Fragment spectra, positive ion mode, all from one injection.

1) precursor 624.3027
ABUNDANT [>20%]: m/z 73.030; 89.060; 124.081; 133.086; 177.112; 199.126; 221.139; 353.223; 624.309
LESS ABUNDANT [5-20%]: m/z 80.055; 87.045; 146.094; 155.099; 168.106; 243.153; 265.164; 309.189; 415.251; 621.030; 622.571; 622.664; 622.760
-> By mass alone: 89.060 C4H9O2+. Formula: undetermined. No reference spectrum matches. Retention 0.3 min.

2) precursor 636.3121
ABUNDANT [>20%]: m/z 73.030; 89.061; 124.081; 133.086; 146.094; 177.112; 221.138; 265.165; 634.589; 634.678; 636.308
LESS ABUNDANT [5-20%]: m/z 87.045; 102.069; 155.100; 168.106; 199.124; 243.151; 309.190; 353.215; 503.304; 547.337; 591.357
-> By mass alone: 133.086 C6H13O3+. Formula: undetermined. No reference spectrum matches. Retention 0.3 min.

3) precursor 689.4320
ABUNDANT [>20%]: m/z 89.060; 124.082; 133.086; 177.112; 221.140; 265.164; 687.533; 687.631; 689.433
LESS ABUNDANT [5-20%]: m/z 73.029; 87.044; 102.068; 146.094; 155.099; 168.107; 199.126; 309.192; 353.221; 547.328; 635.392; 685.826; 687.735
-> By mass alone: 133.086 C6H13O3+, 89.060 C4H9O2+, 87.044 C4H7O2+, 73.029 C3H5O2+. Formula: undetermined. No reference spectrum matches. Retention 0.3 min.

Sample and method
Study design: Rats selectively bred for low (LCR) or high (HCR) running capacity were sampled at rest or after 10 minutes of exercise. Mitochondria isolated from gastrocnemius muscle were profiled by lipidomics-style LC-MS. The design compares exercise versus rest and the two lines.
Run type: pooled QC
Method: positive mode
Title: Metabolomics Workbench ST000671 - GNPS - LCR/HCR rat mitochondrial study
Accession: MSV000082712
